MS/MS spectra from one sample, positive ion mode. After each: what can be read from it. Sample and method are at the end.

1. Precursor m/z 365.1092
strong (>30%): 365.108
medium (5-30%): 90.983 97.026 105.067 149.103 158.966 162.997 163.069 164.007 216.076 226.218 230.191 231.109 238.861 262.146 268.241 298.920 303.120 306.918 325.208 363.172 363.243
Best ion formula, uncertain: C12H22NaO11+. This scan alone may not settle the call. Much of the strong signal is not assigned to this ion. Retention time: 836 s.

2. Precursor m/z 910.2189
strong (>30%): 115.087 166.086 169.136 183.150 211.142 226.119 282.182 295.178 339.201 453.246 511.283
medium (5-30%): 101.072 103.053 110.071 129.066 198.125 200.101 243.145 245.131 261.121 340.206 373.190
Low-mass fragments fit 115.087 C5H11N2O+, 101.072 C4H9N2O+. Retention time: 300 s.

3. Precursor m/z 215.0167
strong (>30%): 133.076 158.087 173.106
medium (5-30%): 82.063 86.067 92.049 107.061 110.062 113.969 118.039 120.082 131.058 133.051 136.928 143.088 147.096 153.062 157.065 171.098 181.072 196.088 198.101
Not annotated. Retention time: 26 s.

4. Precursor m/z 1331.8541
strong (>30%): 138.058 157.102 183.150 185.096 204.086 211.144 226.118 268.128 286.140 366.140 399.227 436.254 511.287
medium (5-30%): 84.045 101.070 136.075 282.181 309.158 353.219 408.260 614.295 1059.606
Low-mass fragments fit 157.102 C12H13+, 101.070 C4H9N2O+, 84.045 C4H6NO+. Retention time: 301 s.

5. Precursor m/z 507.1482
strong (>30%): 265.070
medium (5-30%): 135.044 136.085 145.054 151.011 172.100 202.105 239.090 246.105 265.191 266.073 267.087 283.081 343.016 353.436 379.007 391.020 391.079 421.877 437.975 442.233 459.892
Likely lumichrome, Cc1cc2nc3[nH]c(=O)[nH]c(=O)c3nc2cc1C (C12H10N4O2, [2M+Na]+). Class: Pteridines and derivatives. Another ion of the same compound would help confirm this. Estimated probability 0.86. Retention time: 225 s.
Peak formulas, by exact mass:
  m/z 391.079 C21H12N4NaO3+
  m/z 151.011 C4H4N2NaO3+
  m/z 135.044 C8H7O2+

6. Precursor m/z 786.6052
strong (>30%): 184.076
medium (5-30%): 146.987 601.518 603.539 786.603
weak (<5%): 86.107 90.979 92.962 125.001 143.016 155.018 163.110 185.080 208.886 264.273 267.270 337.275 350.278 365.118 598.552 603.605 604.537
Best ion formula, uncertain: C44H85NO8P+. Class: Glycerophospholipids. Estimated probability 0.85. Retention time: 541 s.
Peak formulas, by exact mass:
  m/z 786.603 C44H85NO8P+ precursor
  m/z 603.539 C39H71O4+
  m/z 601.518 C39H69O4+
  m/z 125.001 C2H6O4P+

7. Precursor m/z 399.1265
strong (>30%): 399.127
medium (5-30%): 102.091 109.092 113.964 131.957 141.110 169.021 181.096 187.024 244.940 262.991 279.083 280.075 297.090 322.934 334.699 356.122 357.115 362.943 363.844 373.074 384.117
The ion is C17H20N4NaO6+. Another ion of the same compound would help confirm this. Retention time: 180 s.

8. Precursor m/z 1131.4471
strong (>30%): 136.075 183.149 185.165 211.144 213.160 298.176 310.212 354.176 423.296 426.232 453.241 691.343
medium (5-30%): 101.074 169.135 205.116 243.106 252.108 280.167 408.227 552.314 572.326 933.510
Low-mass fragments fit 169.135 C9H17N2O+. Retention time: 277 s.

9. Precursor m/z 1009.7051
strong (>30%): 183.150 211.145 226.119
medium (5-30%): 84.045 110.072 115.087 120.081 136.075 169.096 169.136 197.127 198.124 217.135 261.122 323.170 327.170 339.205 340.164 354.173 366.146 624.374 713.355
Low-mass fragments fit 169.136 C9H17N2O+, 115.087 C5H11N2O+, 84.045 C4H6NO+. Retention time: 297 s.

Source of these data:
Organism or sample type: Homo sapiens
Instrument: maXis
Study design: Untargeted LC-MS metabolomics of human breast milk samples to detect maternal drugs and dietary compounds in milk. The runs are milk samples from mothers plus blanks; there is no experimental group design.
Method: RPLC positive mode, maXis impact HD
Material: breast milk
Project: human breast milk metabolomics (positive mode)
MassIVE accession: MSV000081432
